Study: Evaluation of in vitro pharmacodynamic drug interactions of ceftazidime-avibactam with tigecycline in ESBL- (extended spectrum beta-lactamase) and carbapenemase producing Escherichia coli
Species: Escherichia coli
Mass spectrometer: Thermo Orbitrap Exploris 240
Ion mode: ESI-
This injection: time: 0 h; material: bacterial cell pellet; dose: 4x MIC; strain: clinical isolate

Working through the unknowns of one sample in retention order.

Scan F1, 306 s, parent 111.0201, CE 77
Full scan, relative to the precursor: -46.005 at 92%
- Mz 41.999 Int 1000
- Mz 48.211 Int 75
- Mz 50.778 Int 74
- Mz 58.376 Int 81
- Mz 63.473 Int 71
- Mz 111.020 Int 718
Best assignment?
The ion is C4H3N2O2-. This scan alone may not settle the call.
Peak formulas, by exact mass: m/z 41.999 CNO- (loss of C3H3NO); m/z 111.020 C4H3N2O2- precursor

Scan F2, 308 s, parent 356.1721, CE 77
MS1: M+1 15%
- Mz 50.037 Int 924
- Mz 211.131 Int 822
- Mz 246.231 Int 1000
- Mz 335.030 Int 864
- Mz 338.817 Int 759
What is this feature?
Ion formula probably C17H26NO7-. This scan alone may not settle the call. Much of the strong signal is not assigned to this ion.

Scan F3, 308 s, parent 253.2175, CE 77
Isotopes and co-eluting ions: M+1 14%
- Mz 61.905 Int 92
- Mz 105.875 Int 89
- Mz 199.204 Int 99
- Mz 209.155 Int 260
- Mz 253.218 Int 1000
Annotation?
Likely formula C16H30O2 ([M-H]-, ion C16H29O2-).

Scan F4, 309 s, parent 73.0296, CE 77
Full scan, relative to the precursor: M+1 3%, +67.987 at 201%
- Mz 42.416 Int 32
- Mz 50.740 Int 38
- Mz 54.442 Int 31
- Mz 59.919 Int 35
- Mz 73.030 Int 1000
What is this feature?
The ion is C3H5O2-. This scan alone may not settle the call.

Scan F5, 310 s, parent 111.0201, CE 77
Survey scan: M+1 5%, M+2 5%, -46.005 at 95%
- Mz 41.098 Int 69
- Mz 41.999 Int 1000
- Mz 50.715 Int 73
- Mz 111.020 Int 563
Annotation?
The ion is C4H3N2O2-. This scan alone may not settle the call.
Peak formulas, by exact mass: m/z 41.999 CNO- (loss of C3H3NO); m/z 111.020 C4H3N2O2- precursor

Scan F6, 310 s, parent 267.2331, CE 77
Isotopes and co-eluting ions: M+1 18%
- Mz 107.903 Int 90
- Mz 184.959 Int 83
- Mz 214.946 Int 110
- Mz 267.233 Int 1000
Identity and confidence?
Ion formula probably C17H31O2-.

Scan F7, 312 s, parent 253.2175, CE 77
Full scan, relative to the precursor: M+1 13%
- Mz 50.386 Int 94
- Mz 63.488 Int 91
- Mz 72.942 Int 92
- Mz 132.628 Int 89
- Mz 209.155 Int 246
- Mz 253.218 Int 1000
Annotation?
The ion is C16H29O2-. This scan alone may not settle the call.

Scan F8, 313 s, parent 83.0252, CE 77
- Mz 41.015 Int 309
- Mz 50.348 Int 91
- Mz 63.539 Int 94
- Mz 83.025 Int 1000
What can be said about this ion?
The ion is C3H3N2O-. This scan alone may not settle the call.
Candidates for C3H4N2O [M-H]-, with the chance of each: 1,3-Dihydroimidazol-2-one, O=c1[nH]cc[nH]1 (0.26); 4H-1,3-oxazol-5-imine, N=C1CN=CO1 (0.05); Cyanoacetamide, N#CCC(N)=O (0.04); none of these (0.65)

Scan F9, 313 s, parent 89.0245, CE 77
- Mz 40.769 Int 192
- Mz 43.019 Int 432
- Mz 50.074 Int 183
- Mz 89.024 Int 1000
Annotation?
The ion is C3H5O3-. This scan alone may not settle the call.
Peak formulas, by exact mass: m/z 43.019 C2H3O- (loss of CH2O2); m/z 89.024 C3H5O3- precursor

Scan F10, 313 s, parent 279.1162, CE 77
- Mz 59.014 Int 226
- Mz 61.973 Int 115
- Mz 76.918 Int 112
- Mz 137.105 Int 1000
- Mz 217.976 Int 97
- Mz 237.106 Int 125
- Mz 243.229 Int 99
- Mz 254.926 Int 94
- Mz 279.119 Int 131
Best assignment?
Mass differences fit C2H2O to 237.106.

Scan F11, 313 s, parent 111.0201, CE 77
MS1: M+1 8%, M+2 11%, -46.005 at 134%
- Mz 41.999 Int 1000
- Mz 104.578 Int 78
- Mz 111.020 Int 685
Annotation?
The ion is C4H3N2O2-. This scan alone may not settle the call.
Peak formulas, by exact mass: m/z 41.999 CNO- (loss of C3H3NO); m/z 111.020 C4H3N2O2- precursor

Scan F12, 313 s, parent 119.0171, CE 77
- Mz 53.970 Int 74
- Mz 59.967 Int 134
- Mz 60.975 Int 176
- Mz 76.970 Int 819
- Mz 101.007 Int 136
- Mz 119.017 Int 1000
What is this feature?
Ion formula probably C4H7O2S-. Class: Sulfonyls.
Peak formulas, by exact mass: m/z 60.975 CHOS- (loss of C3H6O); m/z 76.970 CHO2S- (loss of C3H6); m/z 101.007 C4H5OS- (loss of H2O); m/z 119.017 C4H7O2S- precursor

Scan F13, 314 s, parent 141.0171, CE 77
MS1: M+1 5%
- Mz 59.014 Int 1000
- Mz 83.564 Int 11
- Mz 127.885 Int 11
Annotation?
Ion formula probably C4H6NaO4-. Another ion of the same compound would help confirm this.
Peak formulas, by exact mass: m/z 59.014 C2H3O2- (loss of C2H3NaO2)

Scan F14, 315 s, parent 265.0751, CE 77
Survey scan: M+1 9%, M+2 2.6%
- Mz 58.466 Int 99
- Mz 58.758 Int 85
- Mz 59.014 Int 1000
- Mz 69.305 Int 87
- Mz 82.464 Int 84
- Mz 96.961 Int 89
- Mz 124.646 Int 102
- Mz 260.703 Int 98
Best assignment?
Likely formula C10H18O6S ([M-H]-, ion C10H17O6S-). This scan alone may not settle the call.
Peak formulas, by exact mass: m/z 59.014 C2H3O2-; m/z 96.961 HO4S-

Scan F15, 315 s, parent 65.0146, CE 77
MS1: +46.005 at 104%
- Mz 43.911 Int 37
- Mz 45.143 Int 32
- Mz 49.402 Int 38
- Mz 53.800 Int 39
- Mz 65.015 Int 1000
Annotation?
Ion formula probably C3HN2-. This scan alone may not settle the call.

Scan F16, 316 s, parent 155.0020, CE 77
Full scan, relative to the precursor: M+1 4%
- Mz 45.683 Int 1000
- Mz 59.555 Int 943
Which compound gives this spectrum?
Ion formula probably C3H7O5S-. Another ion of the same compound would help confirm this. Much of the strong signal is not assigned to this ion.

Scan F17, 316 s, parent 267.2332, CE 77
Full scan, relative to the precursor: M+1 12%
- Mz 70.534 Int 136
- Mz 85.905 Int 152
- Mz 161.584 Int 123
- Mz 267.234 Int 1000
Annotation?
Ion formula probably C17H31O2-. This scan alone may not settle the call.

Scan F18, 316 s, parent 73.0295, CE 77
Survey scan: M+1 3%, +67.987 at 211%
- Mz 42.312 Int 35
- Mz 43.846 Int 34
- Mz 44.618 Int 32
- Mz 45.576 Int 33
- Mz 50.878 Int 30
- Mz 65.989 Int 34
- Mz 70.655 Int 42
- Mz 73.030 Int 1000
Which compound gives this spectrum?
The ion is C3H5O2-. This scan alone may not settle the call.

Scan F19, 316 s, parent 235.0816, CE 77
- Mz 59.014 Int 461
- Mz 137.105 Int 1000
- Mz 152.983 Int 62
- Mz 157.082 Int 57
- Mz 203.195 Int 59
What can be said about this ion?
Mass differences fit H3PO4 to 137.105.
